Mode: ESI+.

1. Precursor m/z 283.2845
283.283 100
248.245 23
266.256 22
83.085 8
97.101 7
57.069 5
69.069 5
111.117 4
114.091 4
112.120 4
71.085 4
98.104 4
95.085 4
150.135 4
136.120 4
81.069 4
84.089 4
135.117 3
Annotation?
Ion formula C18H36NO+; adduct and structure open. What was isolated is the M+1 isotope of that ion. It comes off at 269 s.

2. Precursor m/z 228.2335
43.054 100 C3H7+
41.038 58 C3H5+
57.069 33 C4H9+
55.054 23 C4H7+
44.013 10 CH2NO+
74.059 9 C3H8NO+
69.069 8 C5H9+
72.044 6 C3H6NO+
88.076 6 C4H10NO+
57.033 5 C3H5O+
55.017 5 C3H3O+
81.070 4
42.033 4
71.049 3
46.028 3
59.037 2
72.081 2
Best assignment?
Ion formula probably C14H30NO+. This scan alone may not settle the call. Estimated probability 0.62. It comes off at 202 s.

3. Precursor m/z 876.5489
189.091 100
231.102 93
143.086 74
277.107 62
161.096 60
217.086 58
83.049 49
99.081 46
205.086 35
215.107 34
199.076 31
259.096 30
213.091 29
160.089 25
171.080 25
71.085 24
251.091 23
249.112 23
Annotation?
By mass alone: 143.086 C11H11+, 71.085 C5H11+. No confident formula. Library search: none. It comes off at 215 s.

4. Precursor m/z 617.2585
617.257 100 C30H42NaO12+ (precursor)
457.183 59
557.236 52
517.203 27
387.142 23
369.130 22
281.114 19 C16H18NaO3+
231.101 14 C14H15O3+
469.180 12 C24H30NaO8+
347.147 8
237.088 8 C14H14NaO2+
369.164 8 C20H26NaO5+
413.194 7
325.140 6
83.048 6 C5H7O+ (*C(=O)C(C)=CC)
259.097 6 C15H15O4+
341.136 6
161.097 6 C11H13O+
Identity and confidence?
Likely CC=C(C)C(=O)OC1C(C)=C2C(C1OC(=O)CCC)C(C)(OC(C)=O)CC(OC(=O)CCC)C1(O)C2OC(=O)C1(C)O (C30H42O12, [M+Na]+). Estimated probability 0.71. It comes off at 181 s.
Ranked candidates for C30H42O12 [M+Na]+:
  CC=C(C)C(=O)OC1C(C)=C2C(C1OC(=O)CCC)C(C)(OC(C)=O)CC(OC(=O)CCC)C1(O)C2OC(=O)C1(C)O 0.71
  none of these 0.29

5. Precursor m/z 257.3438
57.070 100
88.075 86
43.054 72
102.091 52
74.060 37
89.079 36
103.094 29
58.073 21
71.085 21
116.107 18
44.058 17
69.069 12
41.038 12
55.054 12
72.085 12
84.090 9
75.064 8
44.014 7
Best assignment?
By mass alone: 57.070 C4H9+, 55.054 C4H7+, 43.054 C3H7+, 41.038 C3H5+. No confident formula. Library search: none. It comes off at 255 s.

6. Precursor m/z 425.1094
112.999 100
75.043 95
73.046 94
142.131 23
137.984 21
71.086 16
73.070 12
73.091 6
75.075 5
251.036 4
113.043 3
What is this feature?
By mass alone: 75.043 C3H7O2+, 71.086 C5H11+. No confident formula. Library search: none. It comes off at 281 s.

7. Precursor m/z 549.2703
83.049 100 C5H7O+
231.101 42 C14H15O3+
259.097 40 C15H15O4+
447.201 32 C24H31O8+
143.085 31 C11H11+
465.212 26 C24H33O9+
319.154 23 C18H23O5+
449.217 15 C24H33O8+
359.148 14 C20H23O6+
365.160 12 C19H25O7+
55.054 11 C4H7+
277.107 11 C15H17O5+
213.091 11 C14H13O2+
171.080 11 C12H11O+
337.165 10 C18H25O6+
189.091 9 C12H13O2+
199.074 7 C13H11O2+
347.148 7 C19H23O6+
Which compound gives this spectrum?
Likely formula C29H40O10 ([M+H]+, ion C29H41O10+). Likely class: Prenol lipids. Estimated probability 0.82. It comes off at 193 s.

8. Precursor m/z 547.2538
83.049 100 C5H7O+
55.054 23 C4H7+
143.085 17 C11H11+
231.101 16 C14H15O3+
213.091 12 C14H13O2+
189.091 11 C12H13O2+
171.080 11 C12H11O+
215.107 6 C14H15O2+
259.096 5 C15H15O4+
241.085 4
199.074 4
169.064 3
43.017 3
185.096 3
447.201 3
203.107 3
333.132 2
217.086 2
What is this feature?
Ion formula probably C29H39O10+. Estimated probability 0.57. It comes off at 186 s.

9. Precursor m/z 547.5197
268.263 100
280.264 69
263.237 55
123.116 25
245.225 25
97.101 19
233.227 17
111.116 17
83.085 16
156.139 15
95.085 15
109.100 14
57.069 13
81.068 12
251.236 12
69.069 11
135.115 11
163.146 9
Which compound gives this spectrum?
Ranked ion formulas (unconfirmed): C35H67N2O2+ 0.68. Assuming C35H67N2O2+: fragment formulas: 280.264 C18H34NO+, 268.263 C17H34NO+, 263.237 C18H31O+, 251.236 C17H31O+, 245.225 C18H29+, 233.227 C17H29+, 135.115 C10H15+, 123.116 C9H15+, 111.116 C8H15+, 109.100 C8H13+, 97.101 C7H13+, 95.085 C7H11+, 83.085 C6H11+, 69.069 C5H9+, 57.069 C4H9+. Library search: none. It comes off at 242 s.

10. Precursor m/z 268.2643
55.054 100 C4H7+
69.069 28 C5H9+
41.038 25 C3H5+
43.054 25 C3H7+
83.085 11 C6H11+
57.069 10 C4H9+
88.075 7 C4H10NO+
102.089 7
60.044 4 C2H6NO+
67.053 4
95.085 3
57.033 3
79.052 3
74.060 3
97.100 2
81.070 2
71.085 2
56.056 2
What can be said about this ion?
Ion formula C17H34NO+; adduct and structure open. This scan alone may not settle the call. Estimated probability 0.97. It comes off at 257 s.

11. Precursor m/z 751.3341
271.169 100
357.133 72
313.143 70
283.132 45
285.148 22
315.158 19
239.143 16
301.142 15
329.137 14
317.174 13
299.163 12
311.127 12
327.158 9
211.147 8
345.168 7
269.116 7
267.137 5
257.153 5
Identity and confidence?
Ranked ion formulas (unconfirmed): C34H55O18+ 0.13; C41H51O13+ 0.11. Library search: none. It comes off at 208 s.

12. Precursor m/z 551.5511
270.279 100 C17H36NO+
69.069 24 C5H9+
97.100 14 C7H13+
111.116 10 C8H15+
114.091 9 C6H12NO+
88.075 8 C4H10NO+
55.053 8 C4H7+
43.054 8 C3H7+
41.038 7 C3H5+
71.085 7 C5H11+
111.078 6
102.090 6 C5H12NO+
282.279 6 C18H36NO+
271.280 5
85.100 5 C6H13+
109.100 5 C8H13+
72.089 4
107.084 4
What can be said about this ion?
Likely formula C35H70N2O2 ([M+H]+, ion C35H71N2O2+). Estimated probability 0.77. It comes off at 276 s.
Ranked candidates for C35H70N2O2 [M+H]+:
  N-[(heptadecanoylamino)methyl]heptadecanamide, CCCCCCCCCCCCCCCCC(=O)NCNC(=O)CCCCCCCCCCCCCCCC 0.30
  none of these 0.70

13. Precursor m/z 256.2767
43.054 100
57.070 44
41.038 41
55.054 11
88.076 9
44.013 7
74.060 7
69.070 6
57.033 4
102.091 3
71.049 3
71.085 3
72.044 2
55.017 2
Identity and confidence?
By mass alone: 55.054 C4H7+, 43.054 C3H7+, 41.038 C3H5+. No confident formula. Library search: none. It comes off at 252 s.

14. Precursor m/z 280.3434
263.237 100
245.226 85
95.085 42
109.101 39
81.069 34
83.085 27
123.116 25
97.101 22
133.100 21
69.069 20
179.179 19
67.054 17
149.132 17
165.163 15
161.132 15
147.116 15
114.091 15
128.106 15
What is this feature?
By mass alone: 69.069 C5H9+, 67.054 C5H7+. No confident formula. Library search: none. It comes off at 247 s.

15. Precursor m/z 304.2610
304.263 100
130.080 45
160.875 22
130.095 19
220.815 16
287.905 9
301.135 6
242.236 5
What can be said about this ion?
Ion formula probably C20H34NO+. This scan alone may not settle the call. Much of the strong signal is not assigned to this ion. It comes off at 269 s.

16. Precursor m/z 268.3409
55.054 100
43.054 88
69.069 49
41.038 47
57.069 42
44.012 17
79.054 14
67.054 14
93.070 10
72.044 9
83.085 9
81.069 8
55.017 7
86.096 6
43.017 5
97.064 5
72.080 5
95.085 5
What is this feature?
By mass alone: 67.054 C5H7+, 57.069 C4H9+, 55.054 C4H7+, 55.017 C3H3O+, 43.054 C3H7+, 43.017 C2H3O+, 41.038 C3H5+. No confident formula. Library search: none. It comes off at 243 s.

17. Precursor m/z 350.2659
194.115 100 C9H17NNaO2+
208.131 80 C10H19NNaO2+
350.267 61 C19H37NNaO3+ (precursor)
194.182 3
209.134 3
276.154 2
Identity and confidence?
Ion formula probably C19H37NNaO3+. Estimated probability 0.63. It comes off at 267 s.

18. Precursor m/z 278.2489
81.070 100 C6H9+
67.054 90 C5H7+
95.085 86 C7H11+
109.101 48 C8H13+
93.070 36 C7H9+
107.085 30 C8H11+
121.101 23 C9H13+
69.069 21 C5H9+
79.054 21 C6H7+
55.053 17 C4H7+
123.117 16 C9H15+
131.085 16 C10H11+
83.085 15 C6H11+
149.023 15
105.070 14 C8H9+
149.133 14 C11H17+
135.117 12 C10H15+
119.086 12 C9H11+
Annotation?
Probably FA 18:3 amide, C18H31NO, as [M+H]+. Estimated probability 0.72. It comes off at 210 s.

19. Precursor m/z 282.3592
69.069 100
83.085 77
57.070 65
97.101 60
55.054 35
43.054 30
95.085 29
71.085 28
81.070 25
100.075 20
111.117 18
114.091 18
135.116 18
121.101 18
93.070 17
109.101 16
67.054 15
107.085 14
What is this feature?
By mass alone: 81.070 C6H9+, 71.085 C5H11+, 69.069 C5H9+, 67.054 C5H7+, 57.070 C4H9+, 55.054 C4H7+, 43.054 C3H7+. No confident formula. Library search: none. It comes off at 262 s.

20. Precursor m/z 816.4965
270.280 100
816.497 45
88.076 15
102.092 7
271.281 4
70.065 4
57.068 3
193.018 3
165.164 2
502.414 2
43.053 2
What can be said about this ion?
By mass alone: 102.092 C5H12NO+, 88.076 C4H10NO+. No confident formula. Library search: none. It comes off at 277 s.

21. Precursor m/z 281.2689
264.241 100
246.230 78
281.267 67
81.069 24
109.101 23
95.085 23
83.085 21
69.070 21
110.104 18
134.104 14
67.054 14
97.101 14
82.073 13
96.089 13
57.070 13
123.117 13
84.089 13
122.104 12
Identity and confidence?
Ion formula C18H34NO+; adduct and structure open. What was isolated is the M+1 isotope of that ion. It comes off at 234 s.

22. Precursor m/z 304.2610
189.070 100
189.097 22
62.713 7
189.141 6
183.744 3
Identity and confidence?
Ion formula probably C20H34NO+. This scan alone may not settle the call. Much of the strong signal is not assigned to this ion. It comes off at 272 s.

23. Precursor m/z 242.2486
242.248 100 C15H32NO+ (precursor)
88.075 37 C4H10NO+
57.070 36 C4H9+
43.054 28 C3H7+
102.091 21 C5H12NO+
74.059 13 C3H8NO+
71.085 10 C5H11+
116.107 7 C6H14NO+
41.038 6 C3H5+
55.054 6 C4H7+
69.069 5 C5H9+
130.122 4 C7H16NO+
83.085 3 C6H11+
100.074 3 C5H10NO+
71.049 3 C4H7O+
144.138 3 C8H18NO+
109.102 3 C8H13+
97.101 2 C7H13+
Best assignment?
[M+H]+ of C15H31NO; a weak lead is Pentadecanamide, CCCCCCCCCCCCCCC(N)=O or something close to it. Likely class: Fatty Acyls. Estimated probability 0.52. It comes off at 219 s.
Ranked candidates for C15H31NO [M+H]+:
  Pentadecanamide, CCCCCCCCCCCCCCC(N)=O 0.29
  none of these 0.71

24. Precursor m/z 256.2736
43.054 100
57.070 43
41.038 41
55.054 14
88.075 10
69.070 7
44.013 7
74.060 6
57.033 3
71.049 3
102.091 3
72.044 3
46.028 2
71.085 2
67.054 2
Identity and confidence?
By mass alone: 69.070 C5H9+, 57.070 C4H9+, 55.054 C4H7+, 43.054 C3H7+, 41.038 C3H5+. Ranked ion formulas (unconfirmed): C15H34N3+ 0.49. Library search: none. It comes off at 255 s.

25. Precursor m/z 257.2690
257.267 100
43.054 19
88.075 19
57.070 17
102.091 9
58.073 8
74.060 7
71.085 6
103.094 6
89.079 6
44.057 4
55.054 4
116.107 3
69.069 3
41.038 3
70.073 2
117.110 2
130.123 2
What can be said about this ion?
By mass alone: 57.070 C4H9+, 55.054 C4H7+, 43.054 C3H7+, 41.038 C3H5+. No confident formula. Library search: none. It comes off at 251 s.

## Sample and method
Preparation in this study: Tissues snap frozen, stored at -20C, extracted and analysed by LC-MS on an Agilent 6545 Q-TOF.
Material: nortrilobolide
Run type: standard
Title: Thapsia Chemical Defense
Keywords: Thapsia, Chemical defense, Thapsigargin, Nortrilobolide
